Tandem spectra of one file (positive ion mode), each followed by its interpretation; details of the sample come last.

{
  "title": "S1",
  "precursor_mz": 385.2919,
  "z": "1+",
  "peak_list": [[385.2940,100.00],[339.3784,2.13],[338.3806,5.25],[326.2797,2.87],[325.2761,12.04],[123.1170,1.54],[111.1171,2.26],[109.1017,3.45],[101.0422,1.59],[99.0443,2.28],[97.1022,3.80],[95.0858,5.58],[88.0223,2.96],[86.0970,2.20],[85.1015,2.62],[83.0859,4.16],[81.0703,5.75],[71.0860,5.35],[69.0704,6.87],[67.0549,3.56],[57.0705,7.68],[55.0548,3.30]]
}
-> By mass alone: 123.1170 C9H15+, 111.1171 C8H15+, 109.1017 C8H13+, 99.0443 C5H7O2+, 97.1022 C7H13+, 95.0858 C7H11+, 86.0970 C5H12N+, 85.1015 C6H13+, 83.0859 C6H11+, 81.0703 C6H9+, 71.0860 C5H11+, 69.0704 C5H9+, 67.0549 C5H7+, 57.0705 C4H9+, 55.0548 C4H7+. Commonly read as 86.0970 (leucine or isoleucine immonium), though other structures fit.

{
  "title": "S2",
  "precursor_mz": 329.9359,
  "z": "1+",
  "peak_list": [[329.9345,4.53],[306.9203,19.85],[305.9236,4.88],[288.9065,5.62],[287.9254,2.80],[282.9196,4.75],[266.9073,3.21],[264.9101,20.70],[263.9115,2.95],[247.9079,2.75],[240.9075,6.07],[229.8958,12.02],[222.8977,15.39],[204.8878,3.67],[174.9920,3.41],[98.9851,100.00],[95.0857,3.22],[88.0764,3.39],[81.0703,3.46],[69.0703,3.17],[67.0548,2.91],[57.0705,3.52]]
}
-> Likely inorganic or metal-containing ion. (p = 0.80).

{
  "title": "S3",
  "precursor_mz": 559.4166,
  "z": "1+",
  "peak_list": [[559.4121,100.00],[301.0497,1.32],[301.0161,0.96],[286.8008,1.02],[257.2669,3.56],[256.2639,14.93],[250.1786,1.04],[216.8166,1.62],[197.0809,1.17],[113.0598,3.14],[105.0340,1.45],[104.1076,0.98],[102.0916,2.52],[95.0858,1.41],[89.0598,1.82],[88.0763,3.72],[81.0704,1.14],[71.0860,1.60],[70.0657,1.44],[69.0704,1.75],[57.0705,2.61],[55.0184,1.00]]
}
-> By mass alone: 113.0598 C6H9O2+, 104.1076 C5H14NO+, 102.0916 C5H12NO+, 95.0858 C7H11+, 89.0598 C4H9O2+, 88.0763 C4H10NO+, 81.0704 C6H9+, 71.0860 C5H11+, 70.0657 C4H8N+, 69.0704 C5H9+, 57.0705 C4H9+, 55.0184 C3H3O+.

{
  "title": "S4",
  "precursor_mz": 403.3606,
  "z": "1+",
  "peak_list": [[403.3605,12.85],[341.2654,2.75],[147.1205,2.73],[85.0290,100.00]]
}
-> By mass alone: 85.0290 C4H5O2+. Candidate ion formulas, none certain: C24H51O2S+ (score 0.58, explains 85%). Top candidate: [M+H]+ of C24H50O2S.

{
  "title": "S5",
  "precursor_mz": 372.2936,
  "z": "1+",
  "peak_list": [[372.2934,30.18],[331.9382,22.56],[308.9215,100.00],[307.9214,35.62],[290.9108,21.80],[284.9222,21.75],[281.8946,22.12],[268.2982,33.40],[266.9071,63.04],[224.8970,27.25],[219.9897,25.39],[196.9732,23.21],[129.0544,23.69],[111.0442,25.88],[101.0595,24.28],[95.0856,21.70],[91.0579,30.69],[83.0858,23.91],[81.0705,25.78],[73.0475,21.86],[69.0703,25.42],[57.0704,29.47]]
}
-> Ion formula probably C21H42NO2S+. A better scan would help confirm this. Much of the strong signal is not assigned to this ion.

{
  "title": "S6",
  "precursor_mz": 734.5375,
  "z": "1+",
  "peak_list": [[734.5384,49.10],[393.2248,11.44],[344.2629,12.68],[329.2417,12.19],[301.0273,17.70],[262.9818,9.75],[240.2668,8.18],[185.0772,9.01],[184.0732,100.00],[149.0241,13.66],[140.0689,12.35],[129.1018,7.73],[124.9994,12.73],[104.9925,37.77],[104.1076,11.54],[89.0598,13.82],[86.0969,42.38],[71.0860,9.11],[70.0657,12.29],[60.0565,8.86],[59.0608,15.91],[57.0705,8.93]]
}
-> By mass alone: 104.1076 C5H14NO+, 89.0598 C4H9O2+, 86.0969 C5H12N+, 71.0860 C5H11+, 70.0657 C4H8N+, 59.0608 C2H7N2+, 57.0705 C4H9+.

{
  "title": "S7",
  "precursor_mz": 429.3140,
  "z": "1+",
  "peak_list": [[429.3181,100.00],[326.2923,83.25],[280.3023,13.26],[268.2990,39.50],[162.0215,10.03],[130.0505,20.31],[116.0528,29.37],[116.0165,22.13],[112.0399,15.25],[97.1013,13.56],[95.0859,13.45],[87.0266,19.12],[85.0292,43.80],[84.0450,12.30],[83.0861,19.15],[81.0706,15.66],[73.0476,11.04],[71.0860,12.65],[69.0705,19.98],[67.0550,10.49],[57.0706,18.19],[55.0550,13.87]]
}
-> Ion formula probably C23H45N2O3S+. (p = 0.58).
Candidates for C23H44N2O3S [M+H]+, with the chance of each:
CCCCCCCCCCCCCCCCCC1NC(C(=O)NCC(=O)O)CS1 (in silico) (12%)
not listed (88%)
Peak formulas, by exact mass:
55.0550: C4H7+
57.0706: C4H9+
67.0550: C5H7+
69.0705: C5H9+
71.0860: C5H11+
81.0706: C6H9+
83.0861: C6H11+
84.0450: C4H6NO+
85.0292: C4H5O2+
87.0266: C4H7S+
95.0859: C7H11+
97.1013: C7H13+
112.0399: C5H6NO2+
116.0165: C4H6NOS+
116.0528: C5H10NS+
130.0505: C5H8NO3+
429.3181: precursor

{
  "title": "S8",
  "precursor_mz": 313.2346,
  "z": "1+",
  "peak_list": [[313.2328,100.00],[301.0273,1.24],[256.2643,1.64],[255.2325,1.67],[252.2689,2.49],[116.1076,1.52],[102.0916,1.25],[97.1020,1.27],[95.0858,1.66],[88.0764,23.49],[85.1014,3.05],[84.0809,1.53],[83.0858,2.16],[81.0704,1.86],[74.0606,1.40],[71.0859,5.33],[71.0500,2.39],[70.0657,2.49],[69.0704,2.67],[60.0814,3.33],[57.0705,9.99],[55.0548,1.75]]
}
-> By mass alone: 102.0916 C5H12NO+, 97.1020 C7H13+, 95.0858 C7H11+, 88.0764 C4H10NO+, 85.1014 C6H13+, 84.0809 C5H10N+, 83.0858 C6H11+, 81.0704 C6H9+, 74.0606 C3H8NO+, 71.0859 C5H11+, 71.0500 C4H7O+, 70.0657 C4H8N+, 69.0704 C5H9+, 60.0814 C3H10N+, 57.0705 C4H9+, 55.0548 C4H7+.

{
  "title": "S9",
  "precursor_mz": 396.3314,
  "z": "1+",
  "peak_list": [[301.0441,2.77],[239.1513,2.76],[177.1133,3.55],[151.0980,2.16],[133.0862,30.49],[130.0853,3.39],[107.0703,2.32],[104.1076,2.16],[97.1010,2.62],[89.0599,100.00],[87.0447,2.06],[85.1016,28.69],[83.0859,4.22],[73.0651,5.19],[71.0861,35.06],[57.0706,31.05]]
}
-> [M+NH4]+ of C20H42O6; a weak lead is 2-[2-[2-[2-(2-decoxyethoxy)ethoxy]ethoxy]ethoxy]ethanol, CCCCCCCCCCOCCOCCOCCOCCOCCO or something close to it. Class: Organooxygen compounds. (p = 0.51).
Candidates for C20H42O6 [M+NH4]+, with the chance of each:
2-[2-[2-[2-(2-decoxyethoxy)ethoxy]ethoxy]ethoxy]ethanol, CCCCCCCCCCOCCOCCOCCOCCOCCO (51%)
CCCCC(C)CCCCOCCOCCOCCOCCOCCO (6%)
CCCCCCC(C)CCOCCOCCOCCOCCOCCO (5%)
CC(C)CCCCCCCOCCOCCOCCOCCOCCO (4%)
CCCCCC(C)CCCOCCOCCOCCOCCOCCO (4%)
not listed (30%)
Peak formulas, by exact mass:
57.0706: C4H9+
71.0861: C5H11+
73.0651: C4H9O+
83.0859: C6H11+
85.1016: C6H13+
89.0599: C4H9O2+
133.0862: C6H13O3+

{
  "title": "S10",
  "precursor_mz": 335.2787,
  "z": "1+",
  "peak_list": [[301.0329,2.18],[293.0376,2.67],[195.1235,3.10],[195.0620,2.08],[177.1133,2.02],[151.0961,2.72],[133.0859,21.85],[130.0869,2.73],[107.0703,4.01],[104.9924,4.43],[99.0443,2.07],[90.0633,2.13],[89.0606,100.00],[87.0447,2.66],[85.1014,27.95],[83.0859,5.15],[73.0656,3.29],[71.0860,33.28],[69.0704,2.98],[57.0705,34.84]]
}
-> [M+H]+ of C18H38O5; a weak lead is 2-[2-[2-(2-decoxyethoxy)ethoxy]ethoxy]ethanol, CCCCCCCCCCOCCOCCOCCOCCO or something close to it. Class: Organooxygen compounds. (p = 0.68).
Candidates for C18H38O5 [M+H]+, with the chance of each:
2-[2-[2-(2-decoxyethoxy)ethoxy]ethoxy]ethanol, CCCCCCCCCCOCCOCCOCCOCCO (68%)
not listed (32%)
Peak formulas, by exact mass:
57.0705: C4H9+
71.0860: C5H11+
83.0859: C6H11+
85.1014: C6H13+
107.0703: C4H11O3+

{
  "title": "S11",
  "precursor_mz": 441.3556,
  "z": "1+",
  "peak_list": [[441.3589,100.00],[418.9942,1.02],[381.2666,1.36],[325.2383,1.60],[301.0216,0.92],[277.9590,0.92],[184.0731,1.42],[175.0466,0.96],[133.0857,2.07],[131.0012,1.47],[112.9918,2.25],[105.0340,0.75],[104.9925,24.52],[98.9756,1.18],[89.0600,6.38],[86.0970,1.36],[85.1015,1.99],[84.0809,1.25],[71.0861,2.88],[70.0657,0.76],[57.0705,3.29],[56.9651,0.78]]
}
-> Ion formula probably C24H50NaO5+. A better scan would help confirm this.

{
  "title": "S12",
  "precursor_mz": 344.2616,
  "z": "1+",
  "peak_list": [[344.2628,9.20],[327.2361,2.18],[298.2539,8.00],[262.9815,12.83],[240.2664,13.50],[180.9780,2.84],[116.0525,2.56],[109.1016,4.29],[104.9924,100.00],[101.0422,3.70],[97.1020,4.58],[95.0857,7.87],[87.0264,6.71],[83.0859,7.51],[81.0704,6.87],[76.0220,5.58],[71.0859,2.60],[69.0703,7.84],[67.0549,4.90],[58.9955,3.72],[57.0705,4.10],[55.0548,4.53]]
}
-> Ion formula C19H38NO2S+; adduct and structure open. A better scan would help confirm this. Much of the strong signal is not assigned to this ion.

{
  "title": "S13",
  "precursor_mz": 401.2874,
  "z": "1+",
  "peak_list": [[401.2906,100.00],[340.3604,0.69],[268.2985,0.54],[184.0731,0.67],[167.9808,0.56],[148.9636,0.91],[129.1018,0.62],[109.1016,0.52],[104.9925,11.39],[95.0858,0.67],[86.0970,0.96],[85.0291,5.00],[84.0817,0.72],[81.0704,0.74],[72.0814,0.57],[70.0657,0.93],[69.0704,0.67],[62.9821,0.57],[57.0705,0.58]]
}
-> Ion formula C20H42NaO6+; adduct and structure open. Another ion of the same compound would help confirm this.

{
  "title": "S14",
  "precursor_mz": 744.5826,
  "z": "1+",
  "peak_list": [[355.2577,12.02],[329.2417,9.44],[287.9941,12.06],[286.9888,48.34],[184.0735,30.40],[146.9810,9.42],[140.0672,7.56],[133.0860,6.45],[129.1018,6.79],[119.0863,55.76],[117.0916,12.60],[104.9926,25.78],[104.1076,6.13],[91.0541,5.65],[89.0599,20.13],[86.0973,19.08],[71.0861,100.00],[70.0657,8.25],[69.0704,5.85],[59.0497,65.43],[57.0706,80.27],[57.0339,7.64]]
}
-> By mass alone: 133.0860 C6H13O3+, 119.0863 C9H11+, 117.0916 C6H13O2+, 104.1076 C5H14NO+, 91.0541 C7H7+, 89.0599 C4H9O2+, 86.0973 C5H12N+, 71.0861 C5H11+, 70.0657 C4H8N+, 69.0704 C5H9+, 59.0497 C3H7O+, 57.0706 C4H9+, 57.0339 C3H5O+. Commonly read as 89.0599 (polyethylene glycol unit), though other structures fit.

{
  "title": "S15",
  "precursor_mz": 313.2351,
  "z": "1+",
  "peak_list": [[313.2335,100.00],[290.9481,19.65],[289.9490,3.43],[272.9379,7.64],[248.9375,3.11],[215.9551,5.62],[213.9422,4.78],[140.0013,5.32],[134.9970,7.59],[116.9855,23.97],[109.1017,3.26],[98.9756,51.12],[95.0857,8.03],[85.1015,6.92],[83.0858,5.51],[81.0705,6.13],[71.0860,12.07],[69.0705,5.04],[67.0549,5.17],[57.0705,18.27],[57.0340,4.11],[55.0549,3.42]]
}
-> By mass alone: 109.1017 C8H13+, 95.0857 C7H11+, 85.1015 C6H13+, 83.0858 C6H11+, 81.0705 C6H9+, 71.0860 C5H11+, 69.0705 C5H9+, 67.0549 C5H7+, 57.0705 C4H9+, 57.0340 C3H5O+, 55.0549 C4H7+.

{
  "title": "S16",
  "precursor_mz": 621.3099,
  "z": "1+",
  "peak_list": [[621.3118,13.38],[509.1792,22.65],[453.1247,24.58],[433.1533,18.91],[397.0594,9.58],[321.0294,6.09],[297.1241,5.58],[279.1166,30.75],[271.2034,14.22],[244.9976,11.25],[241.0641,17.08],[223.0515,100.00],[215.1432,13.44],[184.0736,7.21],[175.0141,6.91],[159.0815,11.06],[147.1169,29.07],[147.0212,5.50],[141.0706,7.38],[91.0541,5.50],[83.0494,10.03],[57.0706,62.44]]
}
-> Ion C33H51O7P2+, likely [M+H]+ of C33H50O7P2; structure open. Class: Benzene and substituted derivatives. (p = 0.94).
Candidates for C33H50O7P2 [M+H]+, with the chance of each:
CC(C)(C)c1ccc(OP2OCC3(CO2)COP(=O)(Oc2ccc(C(C)(C)C)cc2C(C)(C)C)OC3)c(C(C)(C)C)c1 (30%)
not listed (70%)
Peak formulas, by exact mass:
57.0706: C4H9+
83.0494: C5H7O+
91.0541: C7H7+
141.0706: C11H9+
147.0212: C5H8O3P+
147.1169: C11H15+
159.0815: C11H11O+
215.1432: C15H19O+
241.0641: C11H14O4P+
244.9976: C5H11O7P2+
279.1166: C15H20O3P+
321.0294: C11H15O7P2+
453.1247: C21H27O7P2+ (C12H24 lost)
621.3118: precursor

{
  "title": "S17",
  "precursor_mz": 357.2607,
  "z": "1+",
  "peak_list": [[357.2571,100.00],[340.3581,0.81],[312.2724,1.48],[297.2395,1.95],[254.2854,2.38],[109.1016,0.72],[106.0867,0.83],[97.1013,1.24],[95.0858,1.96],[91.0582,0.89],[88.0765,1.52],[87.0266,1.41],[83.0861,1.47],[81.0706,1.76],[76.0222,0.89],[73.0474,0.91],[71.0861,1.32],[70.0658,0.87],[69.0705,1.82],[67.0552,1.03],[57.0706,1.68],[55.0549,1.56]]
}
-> By mass alone: 109.1016 C8H13+, 106.0867 C4H12NO2+, 97.1013 C7H13+, 95.0858 C7H11+, 88.0765 C4H10NO+, 83.0861 C6H11+, 81.0706 C6H9+, 71.0861 C5H11+, 70.0658 C4H8N+, 69.0705 C5H9+, 57.0706 C4H9+, 55.0549 C4H7+. Commonly read as 70.0658 (proline immonium), though other structures fit.

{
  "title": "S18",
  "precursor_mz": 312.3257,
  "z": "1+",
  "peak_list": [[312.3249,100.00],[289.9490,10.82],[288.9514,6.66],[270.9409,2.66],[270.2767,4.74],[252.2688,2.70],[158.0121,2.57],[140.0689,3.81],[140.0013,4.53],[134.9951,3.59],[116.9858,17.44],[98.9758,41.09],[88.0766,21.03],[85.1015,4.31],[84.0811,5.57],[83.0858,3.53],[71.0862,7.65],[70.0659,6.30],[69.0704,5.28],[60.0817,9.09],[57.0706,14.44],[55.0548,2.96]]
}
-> By mass alone: 88.0766 C4H10NO+, 85.1015 C6H13+, 84.0811 C5H10N+, 83.0858 C6H11+, 71.0862 C5H11+, 70.0659 C4H8N+, 69.0704 C5H9+, 57.0706 C4H9+, 55.0548 C4H7+. Commonly read as 70.0659 (proline immonium), though other structures fit.

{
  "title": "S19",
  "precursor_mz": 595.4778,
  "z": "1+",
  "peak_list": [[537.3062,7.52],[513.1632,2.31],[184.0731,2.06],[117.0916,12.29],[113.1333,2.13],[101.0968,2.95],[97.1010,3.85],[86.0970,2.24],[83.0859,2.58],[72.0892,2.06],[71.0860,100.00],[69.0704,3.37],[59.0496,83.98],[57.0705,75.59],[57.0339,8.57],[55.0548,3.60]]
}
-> Ion C32H67O9+, likely [M+H]+ of C32H66O9; structure open. Class: Organooxygen compounds. (p = 0.81).
Candidates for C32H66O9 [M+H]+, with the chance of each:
CCCCCCCCOCC(C)OCC(C)OCC(C)OCC(C)OCC(C)OCC(C)OCC(C)OCC(C)O (in silico) (10%)
not listed (90%)
Peak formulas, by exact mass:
57.0339: C3H5O+
57.0705: C4H9+
59.0496: C3H7O+
71.0860: C5H11+
117.0916: C6H13O2+

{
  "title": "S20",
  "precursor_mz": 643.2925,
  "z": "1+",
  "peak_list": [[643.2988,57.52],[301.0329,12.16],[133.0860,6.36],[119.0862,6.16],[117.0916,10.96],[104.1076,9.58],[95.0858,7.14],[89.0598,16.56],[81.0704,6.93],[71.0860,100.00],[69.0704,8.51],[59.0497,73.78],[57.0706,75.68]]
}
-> Ion C33H50NaO7P2+, likely [M+Na]+ of C33H50O7P2; structure open. Another ion of the same compound would help confirm this. (p = 0.88).
Peak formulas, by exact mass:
57.0706: C4H9+
59.0497: C3H7O+
69.0704: C5H9+
71.0860: C5H11+
81.0704: C6H9+
95.0858: C7H11+
117.0916: C6H13O2+
119.0862: C9H11+
643.2988: precursor

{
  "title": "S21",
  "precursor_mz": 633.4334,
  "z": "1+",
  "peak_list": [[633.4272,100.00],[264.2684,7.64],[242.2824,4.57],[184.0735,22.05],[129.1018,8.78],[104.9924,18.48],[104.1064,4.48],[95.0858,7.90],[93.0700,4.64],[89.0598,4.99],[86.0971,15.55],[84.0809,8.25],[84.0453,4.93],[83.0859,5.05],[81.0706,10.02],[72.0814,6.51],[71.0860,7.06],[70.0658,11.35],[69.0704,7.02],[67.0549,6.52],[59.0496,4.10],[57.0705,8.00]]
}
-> By mass alone: 95.0858 C7H11+, 93.0700 C7H9+, 89.0598 C4H9O2+, 86.0971 C5H12N+, 84.0809 C5H10N+, 84.0453 C4H6NO+, 83.0859 C6H11+, 81.0706 C6H9+, 72.0814 C4H10N+, 71.0860 C5H11+, 70.0658 C4H8N+, 69.0704 C5H9+, 67.0549 C5H7+, 59.0496 C3H7O+, 57.0705 C4H9+. Commonly read as 89.0598 (polyethylene glycol unit), 84.0809 (lysine or pipecolate immonium), 84.0453 (glutamate or glutamine fragment), though other structures fit.

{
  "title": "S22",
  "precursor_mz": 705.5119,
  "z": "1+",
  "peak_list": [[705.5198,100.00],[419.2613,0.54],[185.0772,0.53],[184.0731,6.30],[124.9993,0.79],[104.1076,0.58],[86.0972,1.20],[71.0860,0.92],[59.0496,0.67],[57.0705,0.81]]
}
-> By mass alone: 104.1076 C5H14NO+, 86.0972 C5H12N+, 71.0860 C5H11+, 59.0496 C3H7O+, 57.0705 C4H9+.

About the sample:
Species named by the depositors: Rattus norvegicus
Mass spectrometer: Thermo Q Exactive HF-X Orbitrap
Run details: method: positive ion mode, reversed phase HSS T3; chromatography: Reversed phase; ACQUITY UPLC HSS T3 (100 x 2.1mm,1.8um); material: Rat H9C2 cell line
Data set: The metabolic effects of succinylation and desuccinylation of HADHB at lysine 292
